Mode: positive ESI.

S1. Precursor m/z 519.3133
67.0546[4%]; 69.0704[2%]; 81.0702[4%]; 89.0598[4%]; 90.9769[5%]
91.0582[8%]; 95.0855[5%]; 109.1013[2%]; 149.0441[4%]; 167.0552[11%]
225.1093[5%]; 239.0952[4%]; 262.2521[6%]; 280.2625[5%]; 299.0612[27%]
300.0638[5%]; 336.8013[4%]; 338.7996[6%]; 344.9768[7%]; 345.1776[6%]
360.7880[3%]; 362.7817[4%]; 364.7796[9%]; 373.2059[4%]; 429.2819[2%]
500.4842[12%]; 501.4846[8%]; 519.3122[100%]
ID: Likely siloxane background ion. This scan alone may not settle the call. Estimated probability 0.93. RT 40.2 min.

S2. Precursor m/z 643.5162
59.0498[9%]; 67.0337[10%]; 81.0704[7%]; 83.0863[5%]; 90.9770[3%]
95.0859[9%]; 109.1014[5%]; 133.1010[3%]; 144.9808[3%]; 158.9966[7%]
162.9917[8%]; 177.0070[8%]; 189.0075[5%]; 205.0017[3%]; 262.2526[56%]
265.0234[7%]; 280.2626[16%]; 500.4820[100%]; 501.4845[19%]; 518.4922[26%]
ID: The ion is C36H72N2O5P+. RT 39.9 min.

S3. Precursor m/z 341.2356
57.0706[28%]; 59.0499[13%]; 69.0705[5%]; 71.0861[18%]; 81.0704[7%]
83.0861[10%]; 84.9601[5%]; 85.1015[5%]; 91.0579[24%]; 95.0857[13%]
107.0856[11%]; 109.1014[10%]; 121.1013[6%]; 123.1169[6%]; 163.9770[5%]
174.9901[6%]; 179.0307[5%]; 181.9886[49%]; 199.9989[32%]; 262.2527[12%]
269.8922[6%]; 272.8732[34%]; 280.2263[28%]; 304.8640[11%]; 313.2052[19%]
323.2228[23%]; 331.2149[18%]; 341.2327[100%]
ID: Mass differences fit C2H4 to 313.2052. Small ions: 123.1169 C9H15+, 121.1013 C9H13+, 109.1014 C8H13+, 107.0856 C8H11+, 95.0857 C7H11+, 85.1015 C6H13+, 83.0861 C6H11+, 81.0704 C6H9+, 71.0861 C5H11+, 69.0705 C5H9+. RT 40.1 min.

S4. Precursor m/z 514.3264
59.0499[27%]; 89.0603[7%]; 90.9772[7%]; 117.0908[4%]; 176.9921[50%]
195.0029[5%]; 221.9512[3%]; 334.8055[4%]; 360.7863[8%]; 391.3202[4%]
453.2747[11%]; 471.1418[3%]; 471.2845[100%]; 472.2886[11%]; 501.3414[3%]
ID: Tentatively the lipid LPE O-20:2 (C25H50NO6P, [M+Na]+). Estimated probability 0.70. RT 40.1 min.
Peaks:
  59.0499: C3H7O+
  176.9921: C3H7NaO5P+
  195.0029: C3H9NaO6P+
  453.2747: C23H43NaO5P+ (C2H7NO lost)
  471.2845: C23H45NaO6P+ (C2H5N lost)

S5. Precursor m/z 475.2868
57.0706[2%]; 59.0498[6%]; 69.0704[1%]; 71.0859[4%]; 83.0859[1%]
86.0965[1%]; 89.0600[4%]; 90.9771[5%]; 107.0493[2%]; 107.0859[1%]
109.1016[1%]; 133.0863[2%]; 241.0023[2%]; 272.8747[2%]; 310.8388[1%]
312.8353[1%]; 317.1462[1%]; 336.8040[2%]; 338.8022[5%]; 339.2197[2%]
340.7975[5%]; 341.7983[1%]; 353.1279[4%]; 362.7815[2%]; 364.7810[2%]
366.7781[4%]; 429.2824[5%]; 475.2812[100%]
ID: Mass differences fit CH2O2 to 429.2824. Small ions: 133.0863 C6H13O3+, 109.1016 C8H13+, 107.0859 C8H11+, 107.0493 C7H7O+, 89.0600 C4H9O2+, 86.0965 C5H12N+, 83.0859 C6H11+, 71.0859 C5H11+, 69.0704 C5H9+, 59.0498 C3H7O+, 57.0706 C4H9+. RT 40.0 min.

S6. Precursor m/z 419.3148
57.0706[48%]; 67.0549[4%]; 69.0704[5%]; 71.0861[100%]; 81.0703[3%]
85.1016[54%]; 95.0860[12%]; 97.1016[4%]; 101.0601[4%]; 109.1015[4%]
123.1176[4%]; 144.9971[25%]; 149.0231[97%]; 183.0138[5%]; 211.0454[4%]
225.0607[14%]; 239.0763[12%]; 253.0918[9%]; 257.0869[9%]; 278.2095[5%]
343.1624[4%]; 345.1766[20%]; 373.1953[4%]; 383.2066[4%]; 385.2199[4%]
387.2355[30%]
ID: Tentative formulas, best first: C26H43O4+ (score 0.60, explains 45%). The first would be C26H42O4 as [M+H]+. Under C26H43O4+: assigned ions: 149.0231 C8H5O3+, 123.1176 C9H15+, 97.1016 C7H13+, 95.0860 C7H11+, 85.1016 C6H13+, 71.0861 C5H11+, 69.0704 C5H9+, 57.0706 C4H9+. RT 39.9 min.

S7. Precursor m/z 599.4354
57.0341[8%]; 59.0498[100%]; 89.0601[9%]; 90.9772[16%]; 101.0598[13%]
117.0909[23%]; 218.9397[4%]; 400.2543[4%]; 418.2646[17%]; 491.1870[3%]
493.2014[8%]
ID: [M+H]+ of C30H62O11; a weak lead is CC(O)COC(C)COC(C)COC(C)COC(C)COCC(C)OCC(C)OCC(C)OCC(C)OCC(C)O or something close to it. Class: Organooxygen compounds. Estimated probability 0.52. RT 40.1 min.
Chance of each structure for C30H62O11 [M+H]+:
  PPG (10), CC(O)COC(C)COC(C)COC(C)COC(C)COC(C)COC(C)COC(C)COC(C)COC(C)CO: 30%
  CC(O)COC(C)COC(C)COC(C)COC(C)COCC(C)OCC(C)OCC(C)OCC(C)OCC(C)O: 13%
  not listed: 57%
Peaks:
  57.0341: C3H5O+
  59.0498: C3H7O+
  89.0601: C4H9O2+
  101.0598: C5H9O2+
  117.0909: C6H13O2+

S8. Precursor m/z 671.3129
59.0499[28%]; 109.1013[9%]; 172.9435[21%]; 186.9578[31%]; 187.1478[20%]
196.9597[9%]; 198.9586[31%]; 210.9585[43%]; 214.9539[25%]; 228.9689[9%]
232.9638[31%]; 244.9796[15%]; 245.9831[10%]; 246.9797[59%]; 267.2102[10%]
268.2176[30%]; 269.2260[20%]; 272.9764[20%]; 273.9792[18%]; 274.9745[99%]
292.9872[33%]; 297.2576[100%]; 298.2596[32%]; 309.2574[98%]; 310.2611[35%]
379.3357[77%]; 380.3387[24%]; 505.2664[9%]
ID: Small ions: 109.1013 C8H13+. RT 39.9 min.

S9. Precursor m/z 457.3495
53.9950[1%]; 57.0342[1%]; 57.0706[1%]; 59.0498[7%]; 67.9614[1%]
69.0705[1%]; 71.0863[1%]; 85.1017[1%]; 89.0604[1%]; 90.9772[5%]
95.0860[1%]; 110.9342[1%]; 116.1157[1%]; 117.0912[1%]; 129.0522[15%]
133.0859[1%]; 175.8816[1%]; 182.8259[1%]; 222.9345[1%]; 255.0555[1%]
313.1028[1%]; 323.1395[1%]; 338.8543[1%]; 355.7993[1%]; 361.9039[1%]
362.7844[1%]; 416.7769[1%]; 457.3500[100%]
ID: Small ions: 133.0859 C6H13O3+, 117.0912 C6H13O2+, 95.0860 C7H11+, 89.0604 C4H9O2+, 85.1017 C6H13+, 71.0863 C5H11+, 69.0705 C5H9+, 59.0498 C3H7O+, 57.0706 C4H9+. RT 40.3 min.

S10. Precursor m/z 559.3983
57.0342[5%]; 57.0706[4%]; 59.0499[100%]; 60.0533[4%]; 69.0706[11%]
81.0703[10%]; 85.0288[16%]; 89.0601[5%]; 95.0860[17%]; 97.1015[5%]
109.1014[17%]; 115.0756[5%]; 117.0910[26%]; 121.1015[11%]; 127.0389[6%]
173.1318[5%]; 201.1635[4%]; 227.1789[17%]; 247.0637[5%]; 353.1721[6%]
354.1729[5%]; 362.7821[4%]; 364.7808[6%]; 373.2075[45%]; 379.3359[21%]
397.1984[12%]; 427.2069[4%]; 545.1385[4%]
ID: Tentative composition C34H55O6+. Estimated probability 0.58. RT 40.2 min.
Chance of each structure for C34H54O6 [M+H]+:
  ergosterol glucoside, CC(C)C(C)C=CC(C)C1CCC2C3=CC=C4CC(OC5OC(CO)C(O)C(O)C5O)CCC4(C)C3CCC21C: 14%
  not listed: 86%
Peaks:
  57.0342: C3H5O+
  57.0706: C4H9+
  59.0499: C3H7O+
  69.0706: C5H9+
  81.0703: C6H9+
  85.0288: C4H5O2+
  95.0860: C7H11+
  97.1015: C7H13+
  109.1014: C8H13+
  115.0756: C6H11O2+
  117.0910: C6H13O2+
  121.1015: C9H13+
  127.0389: C6H7O3+
  201.1635: C15H21+
  379.3359: C28H43+ (C6H12O6 lost)

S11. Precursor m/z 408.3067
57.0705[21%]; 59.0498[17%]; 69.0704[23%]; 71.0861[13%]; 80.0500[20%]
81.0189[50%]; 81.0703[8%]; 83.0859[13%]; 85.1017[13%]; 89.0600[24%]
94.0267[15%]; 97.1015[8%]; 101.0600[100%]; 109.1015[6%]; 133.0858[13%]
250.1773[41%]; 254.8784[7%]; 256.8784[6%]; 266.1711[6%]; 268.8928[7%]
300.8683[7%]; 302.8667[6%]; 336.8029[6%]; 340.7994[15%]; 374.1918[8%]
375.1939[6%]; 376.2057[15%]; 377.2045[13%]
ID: Small ions: 109.1015 C8H13+, 101.0600 C5H9O2+, 97.1015 C7H13+, 89.0600 C4H9O2+, 85.1017 C6H13+, 83.0859 C6H11+, 81.0703 C6H9+, 80.0500 C5H6N+, 71.0861 C5H11+, 69.0704 C5H9+, 59.0498 C3H7O+, 57.0705 C4H9+. RT 39.9 min.

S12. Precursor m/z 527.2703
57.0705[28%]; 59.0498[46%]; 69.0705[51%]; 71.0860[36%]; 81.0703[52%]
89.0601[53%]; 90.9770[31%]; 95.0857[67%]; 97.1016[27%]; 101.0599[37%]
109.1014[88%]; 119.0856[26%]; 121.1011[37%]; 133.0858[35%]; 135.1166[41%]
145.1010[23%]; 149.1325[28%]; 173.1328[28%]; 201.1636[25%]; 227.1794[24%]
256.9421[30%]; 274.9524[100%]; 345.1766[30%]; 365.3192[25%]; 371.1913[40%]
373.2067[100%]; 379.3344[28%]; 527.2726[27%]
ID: Small ions: 173.1328 C13H17+, 149.1325 C11H17+, 145.1010 C11H13+, 135.1166 C10H15+, 133.0858 C6H13O3+, 121.1011 C9H13+, 119.0856 C9H11+, 109.1014 C8H13+, 101.0599 C5H9O2+, 97.1016 C7H13+, 95.0857 C7H11+, 89.0601 C4H9O2+, 81.0703 C6H9+, 71.0860 C5H11+, 69.0705 C5H9+, 59.0498 C3H7O+, 57.0705 C4H9+. RT 39.9 min.

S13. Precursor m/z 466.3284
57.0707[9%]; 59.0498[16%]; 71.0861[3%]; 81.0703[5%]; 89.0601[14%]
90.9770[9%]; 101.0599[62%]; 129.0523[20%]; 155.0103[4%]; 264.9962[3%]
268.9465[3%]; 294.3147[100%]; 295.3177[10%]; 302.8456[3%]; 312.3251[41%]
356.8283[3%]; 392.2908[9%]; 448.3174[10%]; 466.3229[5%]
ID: Tentative composition C23H49NO6P+. The call may need more than this one scan. RT 40.1 min.

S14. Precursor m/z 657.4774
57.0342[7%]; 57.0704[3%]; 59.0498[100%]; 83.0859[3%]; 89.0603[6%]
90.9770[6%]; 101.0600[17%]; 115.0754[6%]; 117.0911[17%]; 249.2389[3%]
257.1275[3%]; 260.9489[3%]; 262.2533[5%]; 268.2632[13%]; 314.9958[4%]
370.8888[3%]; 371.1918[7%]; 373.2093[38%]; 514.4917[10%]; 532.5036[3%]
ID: [M+H]+ of C33H68O12, probably PPG (11), CC(O)COC(C)COC(C)COC(C)COC(C)COC(C)COC(C)COC(C)COC(C)COC(C)COC(C)CO. Class: Organooxygen compounds. This scan alone may not settle the call. Estimated probability 0.85. RT 40.1 min.
Chance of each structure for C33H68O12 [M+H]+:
  PPG (11), CC(O)COC(C)COC(C)COC(C)COC(C)COC(C)COC(C)COC(C)COC(C)COC(C)COC(C)CO: 85%
  not listed: 15%
Peaks:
  57.0342: C3H5O+
  59.0498: C3H7O+
  89.0603: C4H9O2+ (*COC(C)CO)
  101.0600: C5H9O2+
  115.0754: C6H11O2+
  117.0911: C6H13O2+
  371.1918: C15H31O10+

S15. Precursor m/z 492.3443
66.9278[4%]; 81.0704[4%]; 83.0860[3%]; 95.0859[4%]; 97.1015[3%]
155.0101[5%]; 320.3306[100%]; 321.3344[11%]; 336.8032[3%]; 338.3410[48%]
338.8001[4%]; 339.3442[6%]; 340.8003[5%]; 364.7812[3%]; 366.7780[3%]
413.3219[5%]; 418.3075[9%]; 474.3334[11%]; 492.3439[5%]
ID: The ion is C25H51NO6P+. RT 40.2 min.

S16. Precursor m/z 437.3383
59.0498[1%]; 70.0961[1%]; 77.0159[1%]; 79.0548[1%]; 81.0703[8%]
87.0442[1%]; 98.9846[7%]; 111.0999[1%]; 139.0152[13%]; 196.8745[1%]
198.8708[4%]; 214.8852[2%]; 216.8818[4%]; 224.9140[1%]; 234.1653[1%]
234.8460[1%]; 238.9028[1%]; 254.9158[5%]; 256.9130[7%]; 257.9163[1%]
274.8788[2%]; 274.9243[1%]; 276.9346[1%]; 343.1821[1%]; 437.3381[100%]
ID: Small ions: 87.0442 C4H7O2+, 81.0703 C6H9+, 79.0548 C6H7+, 59.0498 C3H7O+. RT 40.0 min.

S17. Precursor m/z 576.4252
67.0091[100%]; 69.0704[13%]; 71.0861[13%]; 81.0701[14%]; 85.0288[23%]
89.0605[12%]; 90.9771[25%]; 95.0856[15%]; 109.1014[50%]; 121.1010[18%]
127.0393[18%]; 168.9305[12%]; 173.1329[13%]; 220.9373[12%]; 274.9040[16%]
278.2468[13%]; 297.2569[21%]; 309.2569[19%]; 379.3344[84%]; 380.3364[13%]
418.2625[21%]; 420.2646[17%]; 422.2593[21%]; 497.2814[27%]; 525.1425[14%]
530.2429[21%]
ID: Tentative composition C34H58NO6+. Another ion of the same compound would help confirm this. RT 39.9 min.

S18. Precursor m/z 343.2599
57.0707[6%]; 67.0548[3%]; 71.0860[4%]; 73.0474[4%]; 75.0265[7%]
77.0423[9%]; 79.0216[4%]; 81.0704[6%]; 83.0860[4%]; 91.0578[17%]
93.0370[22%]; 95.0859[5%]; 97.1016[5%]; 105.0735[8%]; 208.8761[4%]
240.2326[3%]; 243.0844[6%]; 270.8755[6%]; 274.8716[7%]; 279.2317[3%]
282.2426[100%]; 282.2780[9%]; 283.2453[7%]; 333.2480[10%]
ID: Tentative composition C18H35N2O4+. Estimated probability 0.73. RT 39.9 min.
Peaks:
  57.0707: C4H9+
  81.0704: C6H9+
  95.0859: C7H11+
  97.1016: C7H13+
  282.2426: C17H32NO2+ (CH3NO2 lost)

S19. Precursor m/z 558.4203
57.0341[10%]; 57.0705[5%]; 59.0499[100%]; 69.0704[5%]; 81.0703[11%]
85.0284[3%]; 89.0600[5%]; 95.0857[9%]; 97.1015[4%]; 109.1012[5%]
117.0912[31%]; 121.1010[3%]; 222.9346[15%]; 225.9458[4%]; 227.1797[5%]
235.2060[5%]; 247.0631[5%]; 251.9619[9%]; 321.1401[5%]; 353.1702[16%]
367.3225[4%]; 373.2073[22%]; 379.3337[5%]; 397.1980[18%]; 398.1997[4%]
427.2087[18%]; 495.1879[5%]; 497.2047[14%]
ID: Likely PPG (9), CC(O)COC(C)COC(C)COC(C)COC(C)COC(C)COC(C)COC(C)COC(C)CO or a close isomer (C27H56O10, [M+NH4]+). Class: Organooxygen compounds. Estimated probability 0.87. RT 40.2 min.
Chance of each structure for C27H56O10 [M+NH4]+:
  PPG (9), CC(O)COC(C)COC(C)COC(C)COC(C)COC(C)COC(C)COC(C)COC(C)CO: 44%
  not listed: 56%
Peaks:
  57.0341: C3H5O+
  57.0705: C4H9+
  59.0499: C3H7O+
  69.0704: C5H9+
  81.0703: C6H9+
  89.0600: C4H9O2+
  95.0857: C7H11+
  109.1012: C8H13+
  117.0912: C6H13O2+
  227.1797: C17H23+
  235.2060: C16H27O+
  373.2073: C15H33O10+ (C12H27N lost)

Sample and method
Species: Bathymodiolus brooksi
Instrument: Q Exactive
Preparation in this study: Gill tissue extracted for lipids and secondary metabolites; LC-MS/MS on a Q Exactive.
Material: gill tissue
Data set: Bathymodiolus comp
